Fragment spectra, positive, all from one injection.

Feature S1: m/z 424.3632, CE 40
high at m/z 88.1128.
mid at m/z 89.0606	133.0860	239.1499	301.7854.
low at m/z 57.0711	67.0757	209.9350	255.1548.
Tentative composition C22H50NO6+. Likely class: Organooxygen compounds. tR 175 s.
Assigned peaks: m/z 239.1499 C10H23O6+; m/z 57.0711 C4H9+

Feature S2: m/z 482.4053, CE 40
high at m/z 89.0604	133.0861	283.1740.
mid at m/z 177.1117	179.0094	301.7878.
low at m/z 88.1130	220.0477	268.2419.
Likely formula C25H52O7 ([M+NH4]+, ion C25H56NO7+). Likely class: Organooxygen compounds. This scan alone may not settle the call. tR 176 s.
Chance of each structure for C25H52O7 [M+NH4]+: CCCCCCCCCCCCCOCCOCCOCCOCCOCCOCCO 0.23; CCCCCCCCCCCC(C)OCCOCCOCCOCCOCCOCCO (in silico) 0.05; other 0.72

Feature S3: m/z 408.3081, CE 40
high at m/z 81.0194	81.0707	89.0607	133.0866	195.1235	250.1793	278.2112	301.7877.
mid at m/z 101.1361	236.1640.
Tentative composition C22H43NNaO4+. Another ion of the same compound would help confirm this. The spectrum may be mixed. tR 176 s.
Assigned peaks: m/z 278.2112 C15H29NNaO2+; m/z 250.1793 C13H25NNaO2+; m/z 236.1640 C12H23NNaO2+; m/z 81.0707 C6H9+; m/z 81.0194 CH5O4+

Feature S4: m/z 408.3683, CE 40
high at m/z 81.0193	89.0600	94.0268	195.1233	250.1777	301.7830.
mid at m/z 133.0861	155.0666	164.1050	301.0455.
Likely formula C22H46O5 ([M+NH4]+, ion C22H50NO5+). Likely class: Organooxygen compounds. This scan alone may not settle the call. The spectrum may be mixed. tR 176 s.
Assigned peaks: m/z 195.1233 C8H19O5+; m/z 81.0193 CH5O4+
Chance of each structure for C22H46O5 [M+NH4]+: 2-[2-[2-(2-tetradecoxyethoxy)ethoxy]ethoxy]ethanol, CCCCCCCCCCCCCCOCCOCCOCCOCCO 0.24; other 0.76

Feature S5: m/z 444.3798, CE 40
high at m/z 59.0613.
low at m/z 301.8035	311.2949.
Low-mass fragments fit 59.0613 C2H7N2+. Tentative formulas, best first: C24H50N3O4+, score 0.86. The first would be C24H49N3O4 as [M+H]+. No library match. tR 176 s.

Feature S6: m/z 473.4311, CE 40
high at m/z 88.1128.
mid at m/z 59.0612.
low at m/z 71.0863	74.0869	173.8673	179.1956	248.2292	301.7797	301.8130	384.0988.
Tentative formulas, best first: C27H57N2O4+, score 0.81. Assuming C27H57N2O4+: fragment formulas: 88.1128 C5H14N+, 71.0863 C5H11+, 59.0612 C2H7N2+. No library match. tR 176 s.

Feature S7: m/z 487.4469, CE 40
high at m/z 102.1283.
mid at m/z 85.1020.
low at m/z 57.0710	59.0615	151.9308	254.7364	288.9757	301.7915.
Tentative formulas, best first: C28H59N2O4+, score 0.81. Assuming C28H59N2O4+: fragments: 102.1283 C6H16N+, 85.1020 C6H13+. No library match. tR 176 s.

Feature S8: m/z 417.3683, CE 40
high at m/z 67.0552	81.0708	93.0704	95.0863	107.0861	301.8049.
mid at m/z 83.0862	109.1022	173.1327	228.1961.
Low-mass fragments fit 109.1022 C8H13+, 107.0861 C8H11+, 95.0863 C7H11+, 93.0704 C7H9+, 83.0862 C6H11+, 81.0708 C6H9+. No confident formula. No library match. tR 177 s.

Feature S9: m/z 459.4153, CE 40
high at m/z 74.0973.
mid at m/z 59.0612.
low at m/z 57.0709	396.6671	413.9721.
Low-mass fragments fit 74.0973 C4H12N+, 59.0612 C2H7N2+. Tentative formulas, best first: C26H55N2O4+, score 0.41. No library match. tR 177 s.

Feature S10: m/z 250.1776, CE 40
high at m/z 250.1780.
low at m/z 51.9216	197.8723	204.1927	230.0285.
Composition C13H25NNaO2+; not identified further. Another ion of the same compound would help confirm this. tR 177 s.

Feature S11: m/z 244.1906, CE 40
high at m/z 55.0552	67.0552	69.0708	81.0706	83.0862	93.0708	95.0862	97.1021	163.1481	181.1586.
Likely formula C13H25NO3 ([M+H]+, ion C13H26NO3+). tR 178 s.
Assigned peaks: m/z 97.1021 C7H13+; m/z 95.0862 C7H11+; m/z 93.0708 C7H9+; m/z 83.0862 C6H11+; m/z 81.0706 C6H9+; m/z 69.0708 C5H9+; m/z 67.0552 C5H7+; m/z 55.0552 C4H7+

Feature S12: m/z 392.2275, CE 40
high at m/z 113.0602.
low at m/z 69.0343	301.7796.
[M+NH4]+ of C18H30O8; a weak lead is C=C(C)C(=O)OCCOCCOCCOCCOCCOC(=O)C(=C)C or something close to it. tR 178 s.
Assigned peaks: m/z 113.0602 C6H9O2+; m/z 69.0343 C4H5O+
Chance of each structure for C18H30O8 [M+NH4]+: C=C(C)C(=O)OCCOCCOCCOCCOCCOC(=O)C(=C)C 0.37; other 0.63

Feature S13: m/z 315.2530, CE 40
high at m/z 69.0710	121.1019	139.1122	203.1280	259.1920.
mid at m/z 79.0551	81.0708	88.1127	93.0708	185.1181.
[M+H]+ of C18H34O4; best candidate, uncertain: Dibutyl sebacate, CCCCOC(=O)CCCCCCCCC(=O)OCCCC. Likely class: Fatty Acyls. tR 179 s.
Assigned peaks: m/z 259.1920 C14H27O4+; m/z 185.1181 C10H17O3+; m/z 139.1122 C9H15O+; m/z 121.1019 C9H13+; m/z 93.0708 C7H9+; m/z 81.0708 C6H9+; m/z 79.0551 C6H7+; m/z 69.0710 C5H9+
Chance of each structure for C18H34O4 [M+H]+: Dibutyl sebacate, CCCCOC(=O)CCCCCCCCC(=O)OCCCC 0.69; 1-O-butyl 10-O-(2-methylpropyl) decanedioate, CCCCOC(=O)CCCCCCCCC(=O)OCC(C)C 0.04; other 0.27

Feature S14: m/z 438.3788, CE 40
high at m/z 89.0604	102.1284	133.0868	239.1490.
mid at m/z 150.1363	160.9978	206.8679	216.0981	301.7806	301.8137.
Tentative composition C23H52NO6+. This scan alone may not settle the call. tR 179 s.

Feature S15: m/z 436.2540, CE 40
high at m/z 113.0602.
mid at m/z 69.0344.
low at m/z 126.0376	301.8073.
[M+NH4]+ of C20H34O9; best candidate, uncertain: C=C(C)C(=O)OCCOCCOCCOCCOCCOCCOC(=O)C(=C)C. Likely class: Carboxylic acids and derivatives. tR 179 s.
Assigned peaks: m/z 113.0602 C6H9O2+; m/z 69.0344 C4H5O+
Chance of each structure for C20H34O9 [M+NH4]+: C=C(C)C(=O)OCCOCCOCCOCCOCCOCCOC(=O)C(=C)C 0.68; other 0.32

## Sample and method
Sample origin: Homo sapiens
Instrument: Thermo Q Exactive HF hybrid Orbitrap
Study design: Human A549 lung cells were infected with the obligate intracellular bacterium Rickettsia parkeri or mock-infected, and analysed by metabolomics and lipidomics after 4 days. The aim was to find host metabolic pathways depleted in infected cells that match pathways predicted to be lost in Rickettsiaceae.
Sample metadata: material: A549 cells; strain: A549; treatment: mock infection (DMEM only); time: 4 days
Title: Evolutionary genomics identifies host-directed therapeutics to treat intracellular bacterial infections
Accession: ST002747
